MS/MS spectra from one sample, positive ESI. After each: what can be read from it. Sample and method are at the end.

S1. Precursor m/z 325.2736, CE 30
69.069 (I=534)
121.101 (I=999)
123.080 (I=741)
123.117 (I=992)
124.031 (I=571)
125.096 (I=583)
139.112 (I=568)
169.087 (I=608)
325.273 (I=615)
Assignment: Best ion formula, uncertain: C20H37O3+. Estimated probability 0.71. The spectrum may be mixed. Observed at 93 s.
Assigned peaks: 325.273 C20H37O3+ (precursor) | 139.112 C9H15O+ (loss of C11H22O2) | 125.096 C8H13O+ | 123.117 C9H15+ | 123.080 C8H11O+ | 121.101 C9H13+ | 69.069 C5H9+
Structure candidates for C20H36O3 [M+H]+, most likely first: 0.16 3,7,11,15-tetramethylhexadeca-2,10,14-triene-1,7,12-triol, CC(C)=CCC(O)C(C)=CCCC(C)(O)CCCC(C)=CCO | 0.07 3,7,11,15-tetramethylhexadeca-2,11,14-triene-1,7,10-triol, CC(C)=CCC=C(C)C(O)CCC(C)(O)CCCC(C)=CCO | 0.05 CCC1(C)CCC2(O1)C(C)(O)CCC1C(C)(C)CCC(O)C12C | 0.05 COC1C(OC(C)C)CCC2(CO2)C1C(C)(C)CCC=C(C)C | 0.67 not listed

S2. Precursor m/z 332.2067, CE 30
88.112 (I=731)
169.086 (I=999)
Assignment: Best ion formula, uncertain: C16H30NO6+. This scan alone may not settle the call. Estimated probability 0.69. The spectrum may be mixed. Observed at 93 s.
Assigned peaks: 169.086 C9H13O3+ (loss of C7H17NO3) | 88.112 C5H14N+

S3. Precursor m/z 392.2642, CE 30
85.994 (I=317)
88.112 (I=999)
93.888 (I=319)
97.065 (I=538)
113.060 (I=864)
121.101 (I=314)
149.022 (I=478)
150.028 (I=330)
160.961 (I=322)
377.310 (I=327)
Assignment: Best ion formula, uncertain: C19H38NO7+. Another ion of the same compound would help confirm this. Estimated probability 0.64. The spectrum may be mixed. Observed at 93 s.
Assigned peaks: 149.022 C8H5O3+ | 121.101 C9H13+ | 113.060 C6H9O2+ | 97.065 C6H9O+ | 88.112 C5H14N+

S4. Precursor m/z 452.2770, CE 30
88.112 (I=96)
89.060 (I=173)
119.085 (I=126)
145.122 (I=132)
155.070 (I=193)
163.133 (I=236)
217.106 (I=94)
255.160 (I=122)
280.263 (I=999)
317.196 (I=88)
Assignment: Best ion formula, uncertain: C21H43NO7P+. The call may need more than this one scan. Estimated probability 0.77. The spectrum may be mixed. Observed at 93 s.
Assigned peaks: 280.263 C18H34NO+ (loss of C3H9O6P) | 163.133 C8H19O3+ | 155.070 C8H11O3+ | 145.122 C8H17O2+ | 119.085 C9H11+ | 89.060 C4H9O2+ | 88.112 C5H14N+

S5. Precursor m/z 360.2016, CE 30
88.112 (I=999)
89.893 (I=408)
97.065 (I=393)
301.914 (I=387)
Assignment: Best ion formula, uncertain: C17H30NO7+. This scan alone may not settle the call. Estimated probability 0.88. The spectrum may be mixed. Observed at 93 s.
Assigned peaks: 97.065 C6H9O+ | 88.112 C5H14N+

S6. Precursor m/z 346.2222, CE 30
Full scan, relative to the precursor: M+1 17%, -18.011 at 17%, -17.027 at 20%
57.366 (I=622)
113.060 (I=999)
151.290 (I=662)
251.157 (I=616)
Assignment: Best ion formula, uncertain: C17H32NO6+. This scan alone may not settle the call. Much of the strong signal is not assigned to this ion. Observed at 94 s.

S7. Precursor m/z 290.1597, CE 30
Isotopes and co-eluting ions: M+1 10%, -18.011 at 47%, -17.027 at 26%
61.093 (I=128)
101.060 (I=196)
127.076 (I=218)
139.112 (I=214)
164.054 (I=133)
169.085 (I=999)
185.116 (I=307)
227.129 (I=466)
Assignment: Likely formula C13H20O6 ([M+NH4]+, ion C13H24NO6+). Estimated probability 0.83. Observed at 94 s.
Assigned peaks: 185.116 C10H17O3+ (loss of C3H7NO3) | 169.085 C9H13O3+ (loss of C4H11NO3) | 139.112 C9H15O+ (loss of C4H9NO5) | 127.076 C7H11O2+ (loss of C6H13NO4) | 101.060 C5H9O2+ (loss of C8H15NO4)

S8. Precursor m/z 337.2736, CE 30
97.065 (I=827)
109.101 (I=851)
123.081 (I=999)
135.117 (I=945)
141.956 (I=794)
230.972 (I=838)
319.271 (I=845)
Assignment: Best ion formula, uncertain: C21H37O3+. The spectrum may be mixed. Observed at 95 s.

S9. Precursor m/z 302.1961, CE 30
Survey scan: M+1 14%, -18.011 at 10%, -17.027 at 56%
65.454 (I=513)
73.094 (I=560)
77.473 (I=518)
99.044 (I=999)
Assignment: Composition C15H28NO5+; not identified further. This scan alone may not settle the call. Much of the strong signal is not assigned to this ion. Observed at 95 s.

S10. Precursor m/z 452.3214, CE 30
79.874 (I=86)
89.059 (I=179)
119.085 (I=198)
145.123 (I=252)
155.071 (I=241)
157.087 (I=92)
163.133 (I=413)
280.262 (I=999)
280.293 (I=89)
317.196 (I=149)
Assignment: Best ion formula, uncertain: C22H46NO8+. This scan alone may not settle the call. Estimated probability 0.78. The spectrum may be mixed. Observed at 95 s.
Assigned peaks: 163.133 C8H19O3+ | 155.071 C8H11O3+ | 145.123 C8H17O2+ | 119.085 C9H11+ | 89.059 C4H9O2+

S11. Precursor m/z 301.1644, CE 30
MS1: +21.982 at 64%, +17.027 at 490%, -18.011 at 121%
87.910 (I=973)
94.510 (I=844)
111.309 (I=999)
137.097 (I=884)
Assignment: Best ion formula, uncertain: C15H25O6+. Another ion of the same compound would help confirm this. Much of the strong signal is not assigned to this ion. Observed at 95 s.

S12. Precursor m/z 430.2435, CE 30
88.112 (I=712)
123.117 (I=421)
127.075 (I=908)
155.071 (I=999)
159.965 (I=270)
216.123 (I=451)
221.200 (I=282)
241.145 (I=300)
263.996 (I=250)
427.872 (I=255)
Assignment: Best ion formula, uncertain: C21H36NO8+. Estimated probability 0.54. The spectrum may be mixed. Observed at 96 s.
Assigned peaks: 216.123 C10H18NO4+ | 155.071 C8H11O3+ | 127.075 C7H11O2+ | 123.117 C9H15+

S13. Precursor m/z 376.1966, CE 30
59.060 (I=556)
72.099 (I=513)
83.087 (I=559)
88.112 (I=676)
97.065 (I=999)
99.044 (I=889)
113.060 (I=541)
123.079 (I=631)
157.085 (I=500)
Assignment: Best ion formula, uncertain: C17H30NO8+. Estimated probability 0.62. The spectrum may be mixed. Observed at 96 s.
Assigned peaks: 157.085 C8H13O3+ | 123.079 C8H11O+ | 113.060 C6H9O2+ | 99.044 C5H7O2+ | 97.065 C6H9O+ | 88.112 C5H14N+

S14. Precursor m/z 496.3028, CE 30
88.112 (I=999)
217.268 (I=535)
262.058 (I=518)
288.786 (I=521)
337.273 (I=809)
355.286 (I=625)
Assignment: Best ion formula, uncertain: C23H47NO8P+. This scan alone may not settle the call. The spectrum may be mixed. Observed at 97 s.

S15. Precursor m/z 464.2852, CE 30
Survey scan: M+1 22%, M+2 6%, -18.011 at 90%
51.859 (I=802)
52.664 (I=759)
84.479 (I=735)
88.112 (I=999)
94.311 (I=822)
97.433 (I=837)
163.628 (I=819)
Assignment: Composition C22H42NO9+; not identified further. Another ion of the same compound would help confirm this. Much of the strong signal is not assigned to this ion. Observed at 97 s.

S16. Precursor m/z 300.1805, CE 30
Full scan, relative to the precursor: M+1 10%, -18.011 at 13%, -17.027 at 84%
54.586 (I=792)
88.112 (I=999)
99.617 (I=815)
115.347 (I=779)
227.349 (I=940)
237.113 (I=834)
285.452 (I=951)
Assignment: Best ion formula, uncertain: C15H26NO5+. This scan alone may not settle the call. Much of the strong signal is not assigned to this ion. Observed at 98 s.

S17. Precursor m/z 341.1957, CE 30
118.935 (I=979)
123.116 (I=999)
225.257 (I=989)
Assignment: Best ion formula, uncertain: C18H29O6+. This scan alone may not settle the call. Much of the strong signal is not assigned to this ion. The spectrum may be mixed. Observed at 98 s.

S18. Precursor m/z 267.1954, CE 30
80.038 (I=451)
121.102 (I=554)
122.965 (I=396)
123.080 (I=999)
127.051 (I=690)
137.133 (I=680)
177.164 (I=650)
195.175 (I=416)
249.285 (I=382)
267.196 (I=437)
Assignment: Best ion formula, uncertain: C16H27O3+. Estimated probability 0.65. The spectrum may be mixed. Observed at 98 s.
Assigned peaks: 267.196 C16H27O3+ (precursor) | 195.175 C13H23O+ (loss of C3H4O2) | 177.164 C13H21+ (loss of C3H6O3) | 137.133 C10H17+ (loss of C6H10O3) | 123.080 C8H11O+ (loss of C8H16O2) | 121.102 C9H13+ (loss of C7H14O3)

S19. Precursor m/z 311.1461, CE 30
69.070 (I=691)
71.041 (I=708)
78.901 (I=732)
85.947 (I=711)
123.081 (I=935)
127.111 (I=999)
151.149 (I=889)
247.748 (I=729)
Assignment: Best ion formula, uncertain: C14H24NaO6+. Another ion of the same compound would help confirm this. Estimated probability 0.78. The spectrum may be mixed. Observed at 98 s.
Assigned peaks: 151.149 C11H19+ (loss of C3H5NaO6) | 127.111 C8H15O+ (loss of C6H9NaO5) | 123.081 C8H11O+ (loss of C6H13NaO5) | 69.070 C5H9+

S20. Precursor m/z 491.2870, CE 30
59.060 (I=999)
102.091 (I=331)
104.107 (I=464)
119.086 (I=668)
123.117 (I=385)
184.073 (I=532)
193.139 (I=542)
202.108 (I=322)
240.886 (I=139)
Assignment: Low-mass fragments fit 123.117 C9H15+, 119.086 C9H11+, 104.107 C5H14NO+, 102.091 C5H12NO+, 59.060 C2H7N2+. Possible markers: 104.107 (choline). The spectrum may be mixed. Observed at 98 s.

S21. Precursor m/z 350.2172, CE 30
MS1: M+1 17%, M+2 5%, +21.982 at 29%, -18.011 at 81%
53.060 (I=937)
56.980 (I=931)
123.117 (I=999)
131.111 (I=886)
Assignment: Best ion formula, uncertain: C16H32NO7+. Another ion of the same compound would help confirm this. Observed at 99 s.

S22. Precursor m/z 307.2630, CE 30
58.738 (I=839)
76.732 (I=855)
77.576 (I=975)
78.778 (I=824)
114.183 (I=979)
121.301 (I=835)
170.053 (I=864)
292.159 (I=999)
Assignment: Composition C20H35O2+; not identified further. This scan alone may not settle the call. Much of the strong signal is not assigned to this ion. The spectrum may be mixed. Observed at 99 s.

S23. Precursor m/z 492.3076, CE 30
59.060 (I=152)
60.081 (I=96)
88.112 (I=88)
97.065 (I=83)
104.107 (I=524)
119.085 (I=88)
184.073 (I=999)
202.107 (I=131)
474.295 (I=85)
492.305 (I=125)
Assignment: A weak lead: LPC 16:2, C24H46NO7P, [M+H]+. Estimated probability 0.63. The spectrum may be mixed. Observed at 99 s.
Assigned peaks: 492.305 C24H47NO7P+ (precursor) | 202.107 C9H16NO4+ | 184.073 C5H15NO4P+ | 119.085 C9H11+ | 104.107 C5H14NO+ | 97.065 C6H9O+ | 88.112 C5H14N+ | 60.081 C3H10N+

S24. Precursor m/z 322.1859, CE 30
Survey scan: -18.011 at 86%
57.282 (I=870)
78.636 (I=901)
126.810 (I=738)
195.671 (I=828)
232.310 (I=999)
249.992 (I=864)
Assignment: Best ion formula, uncertain: C14H28NO7+. Another ion of the same compound would help confirm this. Much of the strong signal is not assigned to this ion. Observed at 99 s.

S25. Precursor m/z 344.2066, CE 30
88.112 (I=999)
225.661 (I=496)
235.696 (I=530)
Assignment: Best ion formula, uncertain: C17H30NO6+. This scan alone may not settle the call. Much of the strong signal is not assigned to this ion. The spectrum may be mixed. Observed at 99 s.

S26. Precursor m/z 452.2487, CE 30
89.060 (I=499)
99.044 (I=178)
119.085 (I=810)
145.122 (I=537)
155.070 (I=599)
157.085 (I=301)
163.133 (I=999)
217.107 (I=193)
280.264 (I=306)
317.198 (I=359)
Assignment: Best ion formula, uncertain: C20H38NO10+. Estimated probability 0.55. The spectrum may be mixed. Observed at 99 s.
Assigned peaks: 317.198 C19H27NO3+• | 217.107 C10H17O5+ | 163.133 C8H19O3+ | 157.085 C8H13O3+ | 155.070 C8H11O3+ | 145.122 C8H17O2+ | 119.085 C9H11+ | 99.044 C5H7O2+ | 89.060 C4H9O2+

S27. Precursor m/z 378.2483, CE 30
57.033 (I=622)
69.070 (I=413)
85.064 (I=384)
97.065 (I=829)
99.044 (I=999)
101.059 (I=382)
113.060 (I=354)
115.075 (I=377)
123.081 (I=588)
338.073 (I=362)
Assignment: Likely formula C18H32O7 ([M+NH4]+, ion C18H36NO7+). Estimated probability 0.88. The spectrum may be mixed. Observed at 99 s.
Assigned peaks: 123.081 C8H11O+ | 115.075 C6H11O2+ | 113.060 C6H9O2+ | 101.059 C5H9O2+ | 99.044 C5H7O2+ | 97.065 C6H9O+ | 85.064 C5H9O+ | 69.070 C5H9+ | 57.033 C3H5O+

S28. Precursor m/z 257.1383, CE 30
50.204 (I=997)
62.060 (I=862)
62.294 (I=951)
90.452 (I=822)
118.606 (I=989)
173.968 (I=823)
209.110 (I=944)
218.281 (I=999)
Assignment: Composition C13H21O5+; not identified further. Another ion of the same compound would help confirm this. Much of the strong signal is not assigned to this ion. The spectrum may be mixed. Observed at 99 s.

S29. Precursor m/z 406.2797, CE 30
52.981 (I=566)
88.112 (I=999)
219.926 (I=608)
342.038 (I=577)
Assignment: Best ion formula, uncertain: C20H40NO7+. This scan alone may not settle the call. Much of the strong signal is not assigned to this ion. The spectrum may be mixed. Observed at 99 s.

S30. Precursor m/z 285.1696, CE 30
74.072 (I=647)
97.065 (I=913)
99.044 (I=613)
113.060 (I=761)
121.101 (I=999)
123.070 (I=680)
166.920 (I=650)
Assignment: Best ion formula, uncertain: C15H25O5+. Estimated probability 0.65. The spectrum may be mixed. Observed at 100 s.
Assigned peaks: 121.101 C9H13+ (loss of C6H12O5) | 113.060 C6H9O2+ (loss of C9H16O3) | 99.044 C5H7O2+ (loss of C10H18O3) | 97.065 C6H9O+ (loss of C9H16O4)

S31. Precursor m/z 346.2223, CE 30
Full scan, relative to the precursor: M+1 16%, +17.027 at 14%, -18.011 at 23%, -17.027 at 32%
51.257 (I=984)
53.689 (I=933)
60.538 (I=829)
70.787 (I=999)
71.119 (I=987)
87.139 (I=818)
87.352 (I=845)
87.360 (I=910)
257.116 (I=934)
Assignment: Best ion formula, uncertain: C17H32NO6+. This scan alone may not settle the call. Much of the strong signal is not assigned to this ion. Observed at 100 s.

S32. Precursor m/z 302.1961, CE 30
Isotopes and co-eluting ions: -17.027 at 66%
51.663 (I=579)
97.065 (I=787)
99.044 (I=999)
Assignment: Composition C15H28NO5+; not identified further. Estimated probability 0.97. Observed at 100 s.
Assigned peaks: 99.044 C5H7O2+ | 97.065 C6H9O+

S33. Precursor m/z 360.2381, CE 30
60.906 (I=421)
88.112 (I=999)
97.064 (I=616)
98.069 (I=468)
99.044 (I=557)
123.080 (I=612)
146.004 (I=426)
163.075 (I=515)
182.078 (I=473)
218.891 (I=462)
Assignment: Best ion formula, uncertain: C18H34NO6+. This scan alone may not settle the call. Estimated probability 0.83. The spectrum may be mixed. Observed at 101 s.
Assigned peaks: 163.075 C10H11O2+ (loss of C8H23NO4) | 123.080 C8H11O+ | 99.044 C5H7O2+ | 97.064 C6H9O+ | 88.112 C5H14N+

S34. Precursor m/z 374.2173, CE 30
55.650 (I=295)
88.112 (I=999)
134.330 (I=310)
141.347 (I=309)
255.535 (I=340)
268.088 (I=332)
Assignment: Best ion formula, uncertain: C18H32NO7+. This scan alone may not settle the call. Much of the strong signal is not assigned to this ion. The spectrum may be mixed. Observed at 102 s.

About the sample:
Instrument: Thermo Orbitrap ID-X Tribrid
Method: positive mode lipidomics, C18
Run type: pooled QC
Sample: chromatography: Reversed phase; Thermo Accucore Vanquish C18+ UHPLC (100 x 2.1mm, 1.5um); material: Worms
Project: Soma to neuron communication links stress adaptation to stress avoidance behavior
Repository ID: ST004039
